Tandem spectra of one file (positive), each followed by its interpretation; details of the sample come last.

add_spectrum(spectrum_id=1, parent_mz=510.2817, precursor_charge="1+", Mz=[67.055,69.071,70.066,72.081,79.055,81.070,84.045,84.081,86.097,93.070,95.086,98.985,104.107,110.071,125.000,129.102,184.073,351.253,369.264,431.219,492.272,510.283], I=[0.35,0.27,0.65,0.33,0.33,0.32,0.29,0.71,0.84,0.31,0.24,0.32,0.39,0.31,0.28,0.25,1.00,0.22,0.32,0.24,0.27,0.23], ion=["C5H7+","C5H9+","C4H8N+","C4H10N+","C6H7+","C6H9+","C4H6NO+","C5H10N+","C5H12N+","C7H9+","C7H11+","H4O4P+","C5H14NO+","","C2H6O4P+","","C5H15NO4P+","C21H35O4+ (loss of C2H10NO5P)","C21H37O5+ (loss of C2H8NO4P)","C21H36O7P+ (loss of C2H9NO2)","C23H43NO8P+ (loss of H2O)","C23H45NO9P+ (precursor)"])
Result: Tentative composition C23H45NO9P+. This ion alone may not settle the call. (p = 0.55). Observed at 2.5 min.

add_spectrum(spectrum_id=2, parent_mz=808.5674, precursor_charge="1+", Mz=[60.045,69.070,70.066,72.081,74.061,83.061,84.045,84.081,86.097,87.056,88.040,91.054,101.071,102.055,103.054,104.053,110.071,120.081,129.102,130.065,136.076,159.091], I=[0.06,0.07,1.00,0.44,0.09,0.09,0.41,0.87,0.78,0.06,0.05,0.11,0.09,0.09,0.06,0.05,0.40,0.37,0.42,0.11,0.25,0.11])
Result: Low-mass fragments fit 159.091 C10H11N2+, 130.065 C9H8N+, 120.081 C8H10N+, 103.054 C8H7+, 102.055 C4H8NO2+, 101.071 C4H9N2O+, 91.054 C7H7+, 88.040 C3H6NO2+, 87.056 C3H7N2O+, 86.097 C5H12N+, 84.081 C5H10N+, 84.045 C4H6NO+, 83.061 C4H7N2+, 74.061 C3H8NO+, 72.081 C4H10N+, 70.066 C4H8N+, 69.070 C5H9+, 60.045 C2H6NO+. Observed at 2.5 min.

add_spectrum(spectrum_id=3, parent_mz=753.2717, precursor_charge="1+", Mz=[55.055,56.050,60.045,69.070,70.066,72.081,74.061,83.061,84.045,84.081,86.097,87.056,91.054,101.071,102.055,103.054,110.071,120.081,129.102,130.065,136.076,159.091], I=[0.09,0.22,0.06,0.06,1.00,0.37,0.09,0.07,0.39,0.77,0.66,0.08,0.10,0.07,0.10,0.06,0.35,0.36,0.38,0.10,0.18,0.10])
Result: Low-mass fragments fit 159.091 C10H11N2+, 130.065 C9H8N+, 120.081 C8H10N+, 103.054 C8H7+, 102.055 C4H8NO2+, 101.071 C4H9N2O+, 91.054 C7H7+, 87.056 C3H7N2O+, 86.097 C5H12N+, 84.081 C5H10N+, 84.045 C4H6NO+, 83.061 C4H7N2+, 74.061 C3H8NO+, 72.081 C4H10N+, 70.066 C4H8N+, 69.070 C5H9+, 60.045 C2H6NO+, 56.050 C3H6N+, 55.055 C4H7+. Tentative formulas, best first: C34H45N2O17+ (score 0.10, explains 94%). Observed at 2.6 min.

add_spectrum(spectrum_id=4, parent_mz=270.2180, precursor_charge="1+", Mz=[55.055,56.050,67.055,69.070,79.055,81.070,83.086,91.055,93.070,95.086,97.101,107.086,109.101,119.086,121.101,133.101,163.148,210.185,211.188,227.211,228.215,253.191], I=[0.06,0.09,0.08,0.05,0.03,0.11,0.05,0.02,0.05,0.13,0.02,0.03,0.05,0.02,0.02,0.02,0.02,1.00,0.14,0.38,0.06,0.03], ion=["C4H7+","C3H6N+","C5H7+","C5H9+","","C6H9+ (loss of C8H19N3O2)","C6H11+ (loss of C8H17N3O2)","","C7H9+ (loss of C7H19N3O2)","C7H11+ (loss of C7H17N3O2)","","","C8H13+ (loss of C6H15N3O2)","","","","","C13H24NO+ (loss of CH4N2O)","","C13H27N2O+ (loss of HNCO)","",""])
Result: Ion C14H28N3O2+, likely [M+H]+ of C14H27N3O2; structure open. (p = 0.88). Observed at 2.4 min.

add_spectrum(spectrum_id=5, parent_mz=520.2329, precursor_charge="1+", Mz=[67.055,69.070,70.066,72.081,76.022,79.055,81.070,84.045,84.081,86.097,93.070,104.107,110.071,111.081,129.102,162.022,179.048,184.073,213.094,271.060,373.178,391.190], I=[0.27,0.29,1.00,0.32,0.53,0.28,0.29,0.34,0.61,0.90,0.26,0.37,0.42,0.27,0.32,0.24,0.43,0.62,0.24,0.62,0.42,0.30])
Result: Low-mass fragments fit 104.107 C5H14NO+, 93.070 C7H9+, 86.097 C5H12N+, 84.081 C5H10N+, 84.045 C4H6NO+, 81.070 C6H9+, 79.055 C6H7+, 72.081 C4H10N+, 70.066 C4H8N+, 69.070 C5H9+, 67.055 C5H7+. Observed at 2.5 min.

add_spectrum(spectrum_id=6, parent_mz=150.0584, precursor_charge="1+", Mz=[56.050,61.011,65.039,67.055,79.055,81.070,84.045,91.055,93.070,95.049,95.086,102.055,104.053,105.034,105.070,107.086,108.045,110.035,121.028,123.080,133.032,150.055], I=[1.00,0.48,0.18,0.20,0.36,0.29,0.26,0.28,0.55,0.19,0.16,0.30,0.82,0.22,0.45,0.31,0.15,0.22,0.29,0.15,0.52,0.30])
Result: Methionine, CSCCC(N)C(=O)O; C5H11NO2S, [M+H]+. No standard was run. Observed at 2.5 min.

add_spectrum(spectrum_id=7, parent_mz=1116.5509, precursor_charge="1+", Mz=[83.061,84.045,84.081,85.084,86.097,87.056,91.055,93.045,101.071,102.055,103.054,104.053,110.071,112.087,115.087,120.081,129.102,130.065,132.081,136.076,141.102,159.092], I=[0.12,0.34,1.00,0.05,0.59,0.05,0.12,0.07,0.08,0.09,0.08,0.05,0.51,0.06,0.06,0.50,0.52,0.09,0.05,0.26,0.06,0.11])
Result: Low-mass fragments fit 159.092 C10H11N2+, 132.081 C9H10N+, 130.065 C9H8N+, 120.081 C8H10N+, 115.087 C5H11N2O+, 103.054 C8H7+, 102.055 C4H8NO2+, 101.071 C4H9N2O+, 93.045 C5H5N2+, 91.055 C7H7+, 87.056 C3H7N2O+, 86.097 C5H12N+, 84.081 C5H10N+, 84.045 C4H6NO+, 83.061 C4H7N2+. Observed at 2.5 min.

add_spectrum(spectrum_id=8, parent_mz=552.3299, precursor_charge="1+", Mz=[60.081,70.066,71.074,84.081,86.097,87.100,98.984,104.107,105.110,125.000,184.073,185.077,534.320,552.331], I=[0.13,0.03,0.04,0.02,0.46,0.02,0.03,0.66,0.03,0.26,1.00,0.05,0.05,0.20], ion=["C3H10N+","","","","C5H12N+","","","C5H14NO+","","C2H6O4P+","C5H15NO4P+","","C26H49NO8P+ (loss of H2O)","C26H51NO9P+ (precursor)"])
Result: Tentatively the lipid LPC 18:2;O2 (C26H50NO9P, [M+H]+). (p = 0.90). Observed at 2.5 min.

add_spectrum(spectrum_id=9, parent_mz=570.3405, precursor_charge="1+", Mz=[60.081,70.066,71.073,72.081,84.081,86.097,87.100,98.984,104.107,105.110,110.071,125.000,184.073,185.077,412.209,452.240,534.319,552.329,553.332,570.340], I=[0.14,0.05,0.05,0.02,0.03,0.48,0.02,0.03,0.73,0.04,0.02,0.26,1.00,0.05,0.06,0.07,0.06,0.08,0.02,0.09], ion=["C3H10N+","C4H8N+","","","","C5H12N+","","","C5H14NO+","","","C2H6O4P+","C5H15NO4P+","","C17H35NO8P+ (loss of C9H18O2)","C20H39NO8P+ (loss of C6H14O2)","C26H49NO8P+ (loss of 2 H2O)","C26H51NO9P+ (loss of H2O)","","C26H53NO10P+ (precursor)"])
Result: Tentatively the lipid LPC 18:1;O3 (C26H52NO10P, [M+H]+). (p = 0.93). Observed at 2.4 min.

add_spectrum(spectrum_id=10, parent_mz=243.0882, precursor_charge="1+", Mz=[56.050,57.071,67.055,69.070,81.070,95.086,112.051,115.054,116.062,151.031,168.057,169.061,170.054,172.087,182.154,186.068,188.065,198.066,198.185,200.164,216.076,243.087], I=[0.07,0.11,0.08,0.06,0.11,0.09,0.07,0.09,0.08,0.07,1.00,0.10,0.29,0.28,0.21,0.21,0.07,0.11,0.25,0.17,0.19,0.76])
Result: Ion formula C12H11N4O2+; adduct and structure open. Observed at 2.4 min.

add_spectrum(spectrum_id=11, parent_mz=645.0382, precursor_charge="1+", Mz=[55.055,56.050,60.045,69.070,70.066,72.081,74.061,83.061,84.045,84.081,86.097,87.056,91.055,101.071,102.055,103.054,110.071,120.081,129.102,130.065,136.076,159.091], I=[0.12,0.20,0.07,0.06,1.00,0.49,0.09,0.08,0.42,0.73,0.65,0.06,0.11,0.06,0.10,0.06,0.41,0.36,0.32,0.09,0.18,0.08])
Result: Low-mass fragments fit 159.091 C10H11N2+, 130.065 C9H8N+, 120.081 C8H10N+, 103.054 C8H7+, 102.055 C4H8NO2+, 101.071 C4H9N2O+, 91.055 C7H7+, 87.056 C3H7N2O+, 86.097 C5H12N+, 84.081 C5H10N+, 84.045 C4H6NO+, 83.061 C4H7N2+, 74.061 C3H8NO+, 72.081 C4H10N+, 70.066 C4H8N+, 69.070 C5H9+, 60.045 C2H6NO+, 56.050 C3H6N+, 55.055 C4H7+. Observed at 2.5 min.

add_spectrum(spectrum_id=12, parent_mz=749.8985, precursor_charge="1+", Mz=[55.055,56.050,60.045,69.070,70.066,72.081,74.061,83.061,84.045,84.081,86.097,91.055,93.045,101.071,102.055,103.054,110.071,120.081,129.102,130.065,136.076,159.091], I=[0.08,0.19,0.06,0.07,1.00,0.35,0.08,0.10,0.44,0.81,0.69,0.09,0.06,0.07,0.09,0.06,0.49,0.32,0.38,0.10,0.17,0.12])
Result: Low-mass fragments fit 159.091 C10H11N2+, 130.065 C9H8N+, 120.081 C8H10N+, 103.054 C8H7+, 102.055 C4H8NO2+, 101.071 C4H9N2O+, 93.045 C5H5N2+, 91.055 C7H7+, 86.097 C5H12N+, 84.081 C5H10N+, 84.045 C4H6NO+, 83.061 C4H7N2+, 74.061 C3H8NO+, 72.081 C4H10N+, 70.066 C4H8N+, 69.070 C5H9+, 60.045 C2H6NO+, 56.050 C3H6N+, 55.055 C4H7+. Observed at 2.5 min.

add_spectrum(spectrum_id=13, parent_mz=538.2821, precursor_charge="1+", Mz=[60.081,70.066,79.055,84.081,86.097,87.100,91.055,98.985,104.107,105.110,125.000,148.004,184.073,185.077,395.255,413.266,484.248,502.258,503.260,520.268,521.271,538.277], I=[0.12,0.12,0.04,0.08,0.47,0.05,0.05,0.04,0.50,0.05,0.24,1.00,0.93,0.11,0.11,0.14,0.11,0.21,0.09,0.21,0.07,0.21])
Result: Low-mass fragments fit 104.107 C5H14NO+, 91.055 C7H7+, 86.097 C5H12N+, 84.081 C5H10N+, 70.066 C4H8N+, 60.081 C3H10N+. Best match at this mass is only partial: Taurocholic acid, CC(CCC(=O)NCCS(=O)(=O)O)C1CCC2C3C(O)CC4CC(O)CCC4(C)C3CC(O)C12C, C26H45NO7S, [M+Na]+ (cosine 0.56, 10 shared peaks). Observed at 2.5 min.

add_spectrum(spectrum_id=14, parent_mz=181.0860, precursor_charge="1+", Mz=[55.018,55.055,57.071,67.055,72.081,72.938,79.055,81.070,83.049,91.054,93.070,95.049,95.086,100.076,107.049,107.086,108.045,113.964,121.065,121.101,136.076,154.086], I=[0.15,0.20,0.44,0.15,1.00,0.12,0.24,0.23,0.18,0.18,0.19,0.14,0.16,0.81,0.16,0.12,0.13,0.39,0.44,0.12,0.21,0.14], ion=["C3H3O+ (loss of C7H10O2)","C4H7+ (loss of C6H6O3)","C4H9+ (loss of C6H4O3)","C5H7+ (loss of C5H6O3)","","","C6H7+ (loss of C4H6O3)","C6H9+ (loss of C4H4O3)","C5H7O+ (loss of C5H6O2)","C7H7+ (loss of C3H6O3)","C7H9+ (loss of C3H4O3)","C6H7O+ (loss of C4H6O2)","C7H11+ (loss of C3H2O3)","","C7H7O+ (loss of C3H6O2)","C8H11+ (loss of C2H2O3)","","","C8H9O+ (loss of C2H4O2)","","",""])
Result: Ion formula C10H13O3+; adduct and structure open. (p = 0.98). Observed at 2.5 min.

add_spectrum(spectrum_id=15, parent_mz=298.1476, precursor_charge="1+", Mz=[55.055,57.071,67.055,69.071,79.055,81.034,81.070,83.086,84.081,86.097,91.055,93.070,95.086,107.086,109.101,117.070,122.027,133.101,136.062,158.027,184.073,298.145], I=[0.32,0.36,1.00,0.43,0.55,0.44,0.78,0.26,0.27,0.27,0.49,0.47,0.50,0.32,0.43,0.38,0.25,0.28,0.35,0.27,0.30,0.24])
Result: Tentative formulas, best first: C11H24NO8+ (score 0.62, explains 91%); C15H24NO3S+ (score 0.19, explains 91%). Under C11H24NO8+: fragments: 133.101 C10H13+, 117.070 C9H9+, 109.101 C8H13+, 107.086 C8H11+, 95.086 C7H11+, 93.070 C7H9+, 91.055 C7H7+, 86.097 C5H12N+, 84.081 C5H10N+, 83.086 C6H11+, 81.070 C6H9+, 81.034 C5H5O+, 79.055 C6H7+, 69.071 C5H9+, 67.055 C5H7+, 57.071 C4H9+, 55.055 C4H7+. Observed at 2.4 min.

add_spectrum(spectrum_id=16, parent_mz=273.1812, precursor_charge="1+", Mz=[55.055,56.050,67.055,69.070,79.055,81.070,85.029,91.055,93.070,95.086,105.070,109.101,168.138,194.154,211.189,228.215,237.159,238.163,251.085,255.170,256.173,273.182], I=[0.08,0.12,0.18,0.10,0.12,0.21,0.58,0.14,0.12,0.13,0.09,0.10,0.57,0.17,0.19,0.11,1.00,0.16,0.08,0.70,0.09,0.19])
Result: Tentative formulas, best first: C13H25N2O4+ (score 0.88, explains 81%). The first would be C13H24N2O4 as [M+H]+. Under C13H25N2O4+: fragment formulas: 255.170 C13H23N2O3+, 237.159 C13H21N2O2+, 194.154 C12H20NO+, 168.138 C10H18NO+, 109.101 C8H13+, 105.070 C8H9+, 95.086 C7H11+, 93.070 C7H9+, 91.055 C7H7+, 85.029 C4H5O2+, 81.070 C6H9+, 79.055 C6H7+, 69.070 C5H9+, 67.055 C5H7+, 56.050 C3H6N+, 55.055 C4H7+. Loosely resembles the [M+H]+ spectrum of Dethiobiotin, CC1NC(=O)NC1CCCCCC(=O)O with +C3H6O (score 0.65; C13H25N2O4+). Observed at 2.4 min.

add_spectrum(spectrum_id=17, parent_mz=206.0816, precursor_charge="1+", Mz=[60.045,67.055,79.055,81.034,81.070,84.045,85.029,91.055,93.070,94.066,103.054,105.070,111.044,117.070,119.086,120.081,131.049,131.085,132.053,145.101,146.060,188.070], I=[0.52,0.12,0.10,0.12,0.09,0.08,0.12,0.20,0.08,0.08,0.27,0.16,0.34,0.08,0.09,0.14,1.00,0.08,0.09,0.09,0.09,0.11], ion=["C2H6NO+ (loss of C9H6O2)","C5H7+ (loss of C6H5NO3)","C6H7+ (loss of C5H5NO3)","C5H5O+ (loss of C6H7NO2)","C6H9+ (loss of C5H3NO3)","C4H6NO+ (loss of C7H6O2)","C4H5O2+ (loss of C7H7NO)","C7H7+ (loss of C4H5NO3)","C7H9+ (loss of C4H3NO3)","C6H8N+ (loss of C5H4O3)","C8H7+ (loss of C3H5NO3)","C8H9+ (loss of C3H3NO3)","C6H7O2+ (loss of C5H5NO)","C9H9+ (loss of C2H3NO3)","C9H11+ (loss of C2HNO3)","C8H10N+ (loss of C3H2O3)","C9H7O+ (loss of C2H5NO2)","C10H11+ (loss of CHNO3)","","","C9H8NO+ (loss of C2H4O2)",""])
Result: Ion C11H12NO3+, likely [M+H]+ of C11H11NO3; structure open. (p = 0.79). Observed at 2.4 min.
Structure candidates for C11H11NO3 [M+H]+, most likely first: N-Cinnamoylglycine, O=C(O)CNC(=O)C=Cc1ccccc1 (0.17); not listed (0.83)

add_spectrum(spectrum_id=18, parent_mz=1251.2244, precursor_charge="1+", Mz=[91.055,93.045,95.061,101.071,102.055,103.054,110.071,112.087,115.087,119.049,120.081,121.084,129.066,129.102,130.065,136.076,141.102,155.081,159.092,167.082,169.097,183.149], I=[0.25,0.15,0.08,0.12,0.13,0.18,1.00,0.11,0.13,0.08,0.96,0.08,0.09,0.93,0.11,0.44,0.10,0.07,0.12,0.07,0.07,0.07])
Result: Low-mass fragments fit 159.092 C10H11N2+, 130.065 C9H8N+, 129.066 C5H9N2O2+, 120.081 C8H10N+, 115.087 C5H11N2O+, 103.054 C8H7+, 102.055 C4H8NO2+, 101.071 C4H9N2O+, 95.061 C5H7N2+, 93.045 C5H5N2+, 91.055 C7H7+. Observed at 2.5 min.

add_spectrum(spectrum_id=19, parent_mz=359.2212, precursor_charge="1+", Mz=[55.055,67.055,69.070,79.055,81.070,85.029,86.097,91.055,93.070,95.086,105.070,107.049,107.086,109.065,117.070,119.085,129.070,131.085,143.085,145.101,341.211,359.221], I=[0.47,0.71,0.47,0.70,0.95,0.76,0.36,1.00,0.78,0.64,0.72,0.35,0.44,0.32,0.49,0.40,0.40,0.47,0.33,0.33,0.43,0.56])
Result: Mass differences fit H2O to 341.211. Low-mass fragments fit 145.101 C11H13+, 143.085 C11H11+, 131.085 C10H11+, 129.070 C10H9+, 119.085 C9H11+, 117.070 C9H9+, 109.065 C7H9O+, 107.086 C8H11+, 105.070 C8H9+, 95.086 C7H11+, 93.070 C7H9+, 91.055 C7H7+, 86.097 C5H12N+, 85.029 C4H5O2+, 81.070 C6H9+, 79.055 C6H7+, 69.070 C5H9+, 67.055 C5H7+, 55.055 C4H7+. Observed at 2.5 min.

add_spectrum(spectrum_id=20, parent_mz=440.2415, precursor_charge="1+", Mz=[60.081,67.055,69.070,70.066,71.074,72.081,79.055,81.070,84.081,86.097,91.055,95.086,98.984,104.107,105.070,105.110,110.071,125.000,184.073,185.077,422.230,440.240], I=[0.15,0.06,0.03,0.09,0.05,0.04,0.04,0.09,0.06,0.53,0.03,0.08,0.03,0.93,0.03,0.05,0.04,0.24,1.00,0.04,0.06,0.40], ion=["C3H10N+","C5H7+","","C4H8N+","","","","C6H9+","C5H10N+","C5H12N+","","C7H11+","","C5H14NO+","","","","C2H6O4P+","C5H15NO4P+","","C19H37NO7P+ (loss of H2O)","C19H39NO8P+ (precursor)"])
Result: Tentatively the lipid PC 11:0 (C19H38NO8P, [M+H]+). (p = 0.94). Observed at 2.4 min.

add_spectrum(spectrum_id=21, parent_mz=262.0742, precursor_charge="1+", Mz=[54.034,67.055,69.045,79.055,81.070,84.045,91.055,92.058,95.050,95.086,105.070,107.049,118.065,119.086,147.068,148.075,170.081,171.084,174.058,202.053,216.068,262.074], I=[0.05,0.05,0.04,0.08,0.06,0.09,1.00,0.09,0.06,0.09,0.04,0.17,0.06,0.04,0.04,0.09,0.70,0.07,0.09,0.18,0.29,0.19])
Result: Mass differences fit CH2O2 to 216.068, C2H4O2 to 202.053. Tentative formulas, best first: C10H16NO5S+ (score 0.90, explains 93%). The first would be C10H15NO5S as [M+H]+. Under C10H16NO5S+: fragment formulas: 216.068 C9H14NO3S+, 202.053 C8H12NO3S+, 174.058 C7H12NO2S+, 170.081 C8H12NO3+, 148.075 C9H10NO+, 119.086 C9H11+, 118.065 C8H8N+, 107.049 C7H7O+, 105.070 C8H9+, 95.086 C7H11+, 95.050 C6H7O+, 91.055 C7H7+, 84.045 C4H6NO+, 81.070 C6H9+, 79.055 C6H7+, 67.055 C5H7+, 54.034 C3H4N+. Observed at 2.5 min.

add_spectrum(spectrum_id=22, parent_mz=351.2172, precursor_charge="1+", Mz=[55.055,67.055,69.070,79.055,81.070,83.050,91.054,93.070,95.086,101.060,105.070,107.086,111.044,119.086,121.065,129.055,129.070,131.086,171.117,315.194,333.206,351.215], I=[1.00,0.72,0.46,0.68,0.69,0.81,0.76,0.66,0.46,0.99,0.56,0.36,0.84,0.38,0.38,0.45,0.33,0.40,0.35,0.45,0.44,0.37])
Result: Low-mass fragments fit 171.117 C13H15+, 131.086 C10H11+, 129.070 C10H9+, 119.086 C9H11+, 107.086 C8H11+, 105.070 C8H9+, 101.060 C5H9O2+, 95.086 C7H11+, 93.070 C7H9+, 91.054 C7H7+, 83.050 C5H7O+, 81.070 C6H9+, 79.055 C6H7+, 69.070 C5H9+, 67.055 C5H7+, 55.055 C4H7+. Observed at 2.4 min.

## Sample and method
Sample origin: Mus musculus
Acquired on: Q Exactive Plus
Method: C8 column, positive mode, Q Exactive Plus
Strain: C3H/HeJ
Material: oesophagus
Treatment: infected, carnitine
Health: acute Chagas disease
Time: 17 days after infection
Project: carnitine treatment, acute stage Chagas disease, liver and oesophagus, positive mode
